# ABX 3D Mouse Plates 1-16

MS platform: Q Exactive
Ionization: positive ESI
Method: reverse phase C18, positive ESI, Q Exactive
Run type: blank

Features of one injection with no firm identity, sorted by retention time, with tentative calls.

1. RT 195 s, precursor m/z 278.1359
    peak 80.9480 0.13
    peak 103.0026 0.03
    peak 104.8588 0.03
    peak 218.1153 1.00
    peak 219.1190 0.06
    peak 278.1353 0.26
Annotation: Ion formula probably C13H21NNaO4+.

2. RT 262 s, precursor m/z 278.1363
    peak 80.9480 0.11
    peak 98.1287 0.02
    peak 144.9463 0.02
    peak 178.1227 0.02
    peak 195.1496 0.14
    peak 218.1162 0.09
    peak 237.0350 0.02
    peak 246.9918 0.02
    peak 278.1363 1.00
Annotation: Ion formula probably C13H21NNaO4+. Another ion of the same compound would help confirm this.

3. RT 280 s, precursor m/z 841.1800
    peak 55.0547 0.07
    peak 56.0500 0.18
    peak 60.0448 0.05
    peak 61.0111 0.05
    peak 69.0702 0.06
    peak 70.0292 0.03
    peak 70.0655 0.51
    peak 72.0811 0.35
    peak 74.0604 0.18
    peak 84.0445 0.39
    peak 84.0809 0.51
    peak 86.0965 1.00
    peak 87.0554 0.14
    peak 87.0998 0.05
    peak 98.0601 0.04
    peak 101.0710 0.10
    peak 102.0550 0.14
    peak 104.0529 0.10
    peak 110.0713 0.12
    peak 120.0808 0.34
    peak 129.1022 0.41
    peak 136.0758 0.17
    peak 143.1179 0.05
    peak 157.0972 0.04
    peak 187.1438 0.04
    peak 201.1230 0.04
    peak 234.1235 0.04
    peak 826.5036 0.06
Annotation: By mass alone: 129.1022 C6H13N2O+, 120.0808 C8H10N+, 86.0965 C5H12N+, 84.0809 C5H10N+, 84.0445 C4H6NO+, 74.0604 C3H8NO+, 72.0811 C4H10N+, 70.0655 C4H8N+.

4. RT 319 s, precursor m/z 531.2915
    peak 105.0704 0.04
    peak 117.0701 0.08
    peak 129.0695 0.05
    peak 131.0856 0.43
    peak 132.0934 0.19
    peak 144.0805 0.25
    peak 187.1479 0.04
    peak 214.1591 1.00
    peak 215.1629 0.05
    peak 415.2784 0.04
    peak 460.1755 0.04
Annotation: Ranked ion formulas (unconfirmed): C25H43N2O10+, score 0.51. By mass alone: 144.0805 C10H10N+, 131.0856 C10H11+, 129.0695 C10H9+, 117.0701 C9H9+.

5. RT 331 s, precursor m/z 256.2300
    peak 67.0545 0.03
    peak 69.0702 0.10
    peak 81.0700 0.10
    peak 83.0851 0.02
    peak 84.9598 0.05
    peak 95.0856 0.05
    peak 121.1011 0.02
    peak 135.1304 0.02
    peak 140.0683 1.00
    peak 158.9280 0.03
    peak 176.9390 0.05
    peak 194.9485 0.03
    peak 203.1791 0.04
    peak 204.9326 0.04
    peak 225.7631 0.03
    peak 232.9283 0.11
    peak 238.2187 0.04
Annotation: Unknown.

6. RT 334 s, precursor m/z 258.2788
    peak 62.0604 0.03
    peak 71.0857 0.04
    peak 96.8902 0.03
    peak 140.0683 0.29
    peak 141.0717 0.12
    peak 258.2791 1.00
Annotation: Ion formula probably C16H36NO+.

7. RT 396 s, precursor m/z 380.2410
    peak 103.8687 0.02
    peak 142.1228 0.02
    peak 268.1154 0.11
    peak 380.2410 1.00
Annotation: Ion formula probably C19H35NNaO5+.

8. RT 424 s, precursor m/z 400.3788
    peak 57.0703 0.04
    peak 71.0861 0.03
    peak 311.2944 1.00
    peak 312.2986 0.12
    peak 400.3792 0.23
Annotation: Ion formula probably C24H50NO3+.
Ranked candidates for C24H50NO3 [M]+: 0.45 2-hydroxyethyl-dimethyl-(2-octadecanoyloxyethyl)azanium, CCCCCCCCCCCCCCCCCC(=O)OCC[N+](C)(C)CCO; 0.55 other
